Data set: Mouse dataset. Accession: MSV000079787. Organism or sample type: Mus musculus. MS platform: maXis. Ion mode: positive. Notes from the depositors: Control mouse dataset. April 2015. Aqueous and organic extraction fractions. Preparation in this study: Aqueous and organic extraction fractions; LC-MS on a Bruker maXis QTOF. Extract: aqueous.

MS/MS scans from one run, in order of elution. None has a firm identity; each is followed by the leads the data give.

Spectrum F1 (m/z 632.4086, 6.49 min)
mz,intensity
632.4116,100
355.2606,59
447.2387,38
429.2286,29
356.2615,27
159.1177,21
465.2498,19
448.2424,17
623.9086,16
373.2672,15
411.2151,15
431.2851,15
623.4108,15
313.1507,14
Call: No confident formula. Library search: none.

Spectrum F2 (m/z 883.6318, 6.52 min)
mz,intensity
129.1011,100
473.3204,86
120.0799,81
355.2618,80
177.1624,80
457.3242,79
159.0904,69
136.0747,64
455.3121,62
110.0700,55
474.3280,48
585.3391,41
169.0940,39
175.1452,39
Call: Small ions: 159.0904 C10H11N2+, 120.0799 C8H10N+. No confident formula. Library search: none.

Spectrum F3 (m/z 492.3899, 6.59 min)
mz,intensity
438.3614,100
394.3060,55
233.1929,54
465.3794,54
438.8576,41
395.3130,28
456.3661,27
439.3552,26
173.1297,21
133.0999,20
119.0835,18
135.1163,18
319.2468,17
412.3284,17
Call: Mass differences fit HCN to 465.3794, 2 H2O to 456.3661. Small ions: 135.1163 C10H15+, 133.0999 C10H13+. No confident formula. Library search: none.

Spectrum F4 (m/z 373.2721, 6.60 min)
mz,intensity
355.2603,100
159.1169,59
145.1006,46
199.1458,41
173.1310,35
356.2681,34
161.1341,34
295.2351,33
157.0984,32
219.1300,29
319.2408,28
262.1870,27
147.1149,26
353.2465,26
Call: Mass differences fit H2O to 355.2603, 3 H2O to 319.2408. Assigned ions: 355.2603 C24H35O2+, 159.1169 C12H15+. Ion formula C24H37O3+; adduct and structure open.

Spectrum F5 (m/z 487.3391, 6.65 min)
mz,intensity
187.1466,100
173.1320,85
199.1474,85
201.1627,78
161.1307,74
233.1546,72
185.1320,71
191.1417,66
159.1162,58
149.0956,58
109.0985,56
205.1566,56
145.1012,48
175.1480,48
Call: Peaks explained: 201.1627 C15H21+, 199.1474 C15H19+, 187.1466 C14H19+, 185.1320 C14H17+, 173.1320 C13H17+, 161.1307 C12H17+. Ion C30H47O5+, likely [M+H]+ of C30H46O5; structure open. Estimated probability 0.82.

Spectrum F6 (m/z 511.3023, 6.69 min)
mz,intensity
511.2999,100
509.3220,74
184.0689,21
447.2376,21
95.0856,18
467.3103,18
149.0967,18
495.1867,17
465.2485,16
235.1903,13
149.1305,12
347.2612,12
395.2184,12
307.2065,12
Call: Mass differences fit CO2 to 467.3103. Small ions: 95.0856 C7H11+. No confident formula. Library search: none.

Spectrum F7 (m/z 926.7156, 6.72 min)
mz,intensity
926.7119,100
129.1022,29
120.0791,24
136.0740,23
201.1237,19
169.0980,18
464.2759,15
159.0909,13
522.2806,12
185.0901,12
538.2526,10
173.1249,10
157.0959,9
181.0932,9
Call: No confident formula. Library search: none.

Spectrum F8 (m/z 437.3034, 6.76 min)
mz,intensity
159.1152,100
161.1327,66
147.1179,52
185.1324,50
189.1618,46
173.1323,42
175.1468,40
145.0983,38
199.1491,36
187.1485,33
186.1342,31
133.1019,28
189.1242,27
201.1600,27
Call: Best ion formula, uncertain: C29H41O3+.
